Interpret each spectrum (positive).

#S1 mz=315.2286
91.0540	100 C7H7+
149.0222	33
315.2332	42 C21H31O2+ (precursor)
Interpretation: Tentative composition C21H31O2+. This scan alone may not settle the call. (p = 0.78). RT = 34.6 min Energy setting: 20.

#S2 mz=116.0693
70.0652	29 C4H8N+ (CH2O2 lost)
72.0807	100 C4H10N+ (CO2 lost)
Interpretation: C5H10NO2+; most likely C5H9NO2 as [M+H]+. No structure assigned. This scan alone may not settle the call. (p = 0.89). RT = 32.7 min Energy setting: 20.
Structure candidates for C5H9NO2 [M+H]+, most likely first: Proline, O=C(O)C1CCCN1 0.26; 3,5-dimethyl-1,3-oxazolidin-2-one, CC1CN(C)C(=O)O1 0.05; none of these 0.69

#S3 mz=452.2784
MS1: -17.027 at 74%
155.0098	100 C3H8O5P+
337.2738	97
339.2899	64
417.2437	73 C21H38O6P+ (H2O + NH3 lost)
Interpretation: Tentative composition C21H43NO7P+. (p = 0.78). RT = 34.1 min Energy setting: 20.

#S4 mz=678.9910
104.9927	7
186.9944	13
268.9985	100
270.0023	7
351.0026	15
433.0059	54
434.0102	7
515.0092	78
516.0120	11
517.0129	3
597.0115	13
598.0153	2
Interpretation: Likely salt cluster ion: C16H24O16Na9+. (p = 0.87). RT = 17.7 min Energy setting: 20.

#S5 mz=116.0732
70.0651	27 C4H8N+ (CH2O2 lost)
72.0806	100 C4H10N+ (CO2 lost)
114.0666	16
Interpretation: C5H10NO2+; most likely C5H9NO2 as [M+H]+. No structure assigned. (p = 0.83). RT = 34.5 min Energy setting: 20.
Structure candidates for C5H9NO2 [M+H]+, most likely first: cyclopropyl(methyl)carbamic acid, CN(C(=O)O)C1CC1 0.05; 4,4-dimethyl-1,3-oxazolidin-2-one, CC1(C)COC(=O)N1 0.05; butylidenecarbamic acid, CCCC=NC(=O)O 0.03; none of these 0.87

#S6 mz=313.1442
91.0545	100 C7H7+
149.0228	51 C8H5O3+ (C11H16O lost)
Interpretation: [M+H]+ of C19H20O4: Benzyl butyl phthalate, CCCCOC(=O)c1ccccc1C(=O)OCc1ccccc1, or an isomer much like it. Class: Benzene and substituted derivatives. (p = 0.96). RT = 27.7 min Energy setting: 20.
Structure candidates for C19H20O4 [M+H]+, most likely first: Benzyl butyl phthalate, CCCCOC(=O)c1ccccc1C(=O)OCc1ccccc1 0.47; none of these 0.53

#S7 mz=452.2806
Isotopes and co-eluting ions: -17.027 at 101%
98.9845	28 H4O4P+
155.0085	98 C3H8O5P+
263.2375	65 C18H31O+ (C3H12NO6P lost)
337.2728	100
338.2776	37
339.2885	75
417.2418	77 C21H38O6P+ (H2O + NH3 lost)
419.2556	61
Interpretation: Tentative composition C21H43NO7P+. (p = 0.65). RT = 28.6 min Energy setting: 20.

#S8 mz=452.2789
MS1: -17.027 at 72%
155.0090	72 C3H8O5P+
263.2364	34 C18H31O+ (C3H12NO6P lost)
337.2737	100
339.2861	33
417.2393	59 C21H38O6P+ (H2O + NH3 lost)
Interpretation: Tentative composition C21H43NO7P+. (p = 0.65). RT = 27.6 min Energy setting: 20.

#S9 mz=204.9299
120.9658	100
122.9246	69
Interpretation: Reads as inorganic or metal-containing ion. (p = 0.80). RT = 18.5 min Energy setting: 20.

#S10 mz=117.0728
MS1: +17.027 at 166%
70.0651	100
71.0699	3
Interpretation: [M+H]+ of C5H9NO2, probably Proline, O=C(O)C1CCCN1. Class: Carboxylic acids and derivatives. The selected precursor is its M+1 isotope peak. (p = 0.79). RT = 16.7 min Energy setting: 20.

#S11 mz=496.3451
104.1075	57 C5H14NO+
184.0706	64
496.3397	100 C24H51NO7P+ (precursor)
Interpretation: Tentative composition C24H51NO7P+. (p = 0.77). RT = 29.0 min Energy setting: 20.

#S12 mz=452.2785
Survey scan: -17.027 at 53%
263.2379	64 C18H31O+ (C3H12NO6P lost)
337.2759	100
339.2884	82
417.2415	61 C21H38O6P+ (H2O + NH3 lost)
Interpretation: Tentative composition C21H43NO7P+. (p = 0.67). RT = 30.2 min Energy setting: 20.

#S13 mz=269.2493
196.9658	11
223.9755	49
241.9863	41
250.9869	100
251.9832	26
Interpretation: Reads as inorganic or metal-containing ion. (p = 0.80). RT = 34.0 min Energy setting: 20.

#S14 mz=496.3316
104.1076	84 C5H14NO+
184.0728	100 C5H15NO4P+
Interpretation: Ion formula C24H51NO7P+; adduct and structure open. Class: Glycerophospholipids. (p = 1.00). RT = 29.3 min Energy setting: 20.

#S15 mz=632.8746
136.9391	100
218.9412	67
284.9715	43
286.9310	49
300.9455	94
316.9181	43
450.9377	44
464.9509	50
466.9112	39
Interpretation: Reads as inorganic or metal-containing ion. (p = 0.80). RT = 18.4 min Energy setting: 20.

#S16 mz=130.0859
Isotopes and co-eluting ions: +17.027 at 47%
84.0799	22 C5H10N+ (CH2O2 lost)
86.0964	100 C5H12N+ (CO2 lost)
Interpretation: Ion formula C6H12NO2+; adduct and structure open. (p = 1.00). RT = 33.3 min Energy setting: 20.

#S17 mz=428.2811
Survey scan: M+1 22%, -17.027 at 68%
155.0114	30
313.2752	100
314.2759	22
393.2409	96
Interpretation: Ion formula C19H43NO7P+; adduct and structure open. RT = 29.6 min Energy setting: 20.

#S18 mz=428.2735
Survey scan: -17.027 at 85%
119.0849	45 C9H11+
155.0085	65 C3H8O5P+
313.2716	100
393.2397	77 C19H38O6P+ (H2O + NH3 lost)
Interpretation: Ion formula C19H43NO7P+; adduct and structure open. (p = 0.98). RT = 31.4 min Energy setting: 20.

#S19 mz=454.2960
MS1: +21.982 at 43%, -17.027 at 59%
155.0094	76 C3H8O5P+
263.2372	33 C18H31O+ (C3H14NO6P lost)
264.2389	34
337.2737	100
338.2802	36 C17H41NO3P+ (C4H4O4 lost)
339.2862	77
341.3058	36
417.2396	61
418.2400	32
419.2567	75 C21H40O6P+ (H2O + NH3 lost)
421.2728	33
Interpretation: Tentative composition C21H45NO7P+. This scan alone may not settle the call. (p = 0.72). RT = 28.8 min Energy setting: 20.

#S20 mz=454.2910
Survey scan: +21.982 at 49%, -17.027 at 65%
155.0086	84 C3H8O5P+
337.2712	100
338.2750	48
339.2898	78
417.2411	48
419.2542	70 C21H40O6P+ (H2O + NH3 lost)
Interpretation: Tentative composition C21H45NO7P+. (p = 0.75). RT = 29.9 min Energy setting: 20.

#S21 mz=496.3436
104.1079	48 C5H14NO+
184.0709	69 C5H15NO4P+
496.3403	100 C24H51NO7P+ (precursor)
Interpretation: Tentative composition C24H51NO7P+. (p = 0.77). RT = 30.0 min Energy setting: 20.

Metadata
Organism or sample type: Homo sapiens
Mass spectrometer: Bruker Impact II QqTOF
Method: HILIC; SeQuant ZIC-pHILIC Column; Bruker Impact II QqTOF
Material: serum
Clinical group: compensated NAFLD-related cirrhosis
Sample: chromatography: HILIC; SeQuant ZIC-pHILIC Column
Dataset: Cirrhosis-related metabolomics study
